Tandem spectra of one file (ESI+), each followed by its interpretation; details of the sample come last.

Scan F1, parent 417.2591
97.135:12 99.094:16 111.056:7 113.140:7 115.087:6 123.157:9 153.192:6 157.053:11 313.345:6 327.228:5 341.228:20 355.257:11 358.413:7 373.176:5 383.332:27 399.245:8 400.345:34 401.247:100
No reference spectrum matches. No confident formula. Small ions: 115.087 C5H11N2O+, 111.056 C5H7N2O+. RT 5.4 min.

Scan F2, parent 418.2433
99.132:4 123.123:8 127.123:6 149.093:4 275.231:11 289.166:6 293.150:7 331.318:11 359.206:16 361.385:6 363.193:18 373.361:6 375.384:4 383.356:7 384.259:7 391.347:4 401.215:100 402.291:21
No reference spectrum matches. Candidate ion formulas, none certain: C21H32N5O4+ 0.19. Losses from the precursor: NH3 to 401.215. Small ions: 127.123 C7H15N2+. RT 8.0 min.

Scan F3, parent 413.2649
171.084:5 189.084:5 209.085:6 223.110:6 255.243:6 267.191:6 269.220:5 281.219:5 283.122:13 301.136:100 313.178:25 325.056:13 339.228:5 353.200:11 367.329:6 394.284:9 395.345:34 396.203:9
Ion formula probably C24H38NaO4+. RT 16.5 min.

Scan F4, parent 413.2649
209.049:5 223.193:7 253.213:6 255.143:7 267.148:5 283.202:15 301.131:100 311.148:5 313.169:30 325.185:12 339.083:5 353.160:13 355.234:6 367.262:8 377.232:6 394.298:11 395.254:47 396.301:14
Ion formula probably C24H38NaO4+. A better scan would help confirm this. RT 17.1 min.

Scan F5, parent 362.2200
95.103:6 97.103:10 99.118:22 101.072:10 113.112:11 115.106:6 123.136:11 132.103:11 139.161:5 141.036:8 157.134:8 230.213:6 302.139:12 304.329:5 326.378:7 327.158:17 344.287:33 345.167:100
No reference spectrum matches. No confident formula. Small ions: 157.134 C8H17N2O+, 132.103 C6H14NO2+, 101.072 C4H9N2O+, 99.118 C7H15+. RT 20.1 min.

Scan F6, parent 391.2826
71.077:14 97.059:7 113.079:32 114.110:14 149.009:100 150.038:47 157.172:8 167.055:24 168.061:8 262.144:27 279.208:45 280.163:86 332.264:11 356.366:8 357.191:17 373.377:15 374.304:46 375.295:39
Ion formula probably C24H39O4+. Some main peaks are unassigned, so the spectrum may be mixed. RT 21.1 min.

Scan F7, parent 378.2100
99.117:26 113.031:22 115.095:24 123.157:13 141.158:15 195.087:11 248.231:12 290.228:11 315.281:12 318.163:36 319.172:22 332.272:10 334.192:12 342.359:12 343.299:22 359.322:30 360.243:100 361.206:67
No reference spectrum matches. No confident formula. Small ions: 99.117 C7H15+. RT 24.6 min.

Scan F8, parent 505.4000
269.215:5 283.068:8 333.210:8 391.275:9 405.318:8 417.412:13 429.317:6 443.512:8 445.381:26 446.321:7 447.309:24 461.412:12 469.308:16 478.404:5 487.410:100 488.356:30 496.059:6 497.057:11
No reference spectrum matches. No confident formula. Losses from the precursor: CO2 to 461.412, C2H4O2 to 445.381. RT 26.4 min.

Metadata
Acquired on: LTQ Velos ETD
Study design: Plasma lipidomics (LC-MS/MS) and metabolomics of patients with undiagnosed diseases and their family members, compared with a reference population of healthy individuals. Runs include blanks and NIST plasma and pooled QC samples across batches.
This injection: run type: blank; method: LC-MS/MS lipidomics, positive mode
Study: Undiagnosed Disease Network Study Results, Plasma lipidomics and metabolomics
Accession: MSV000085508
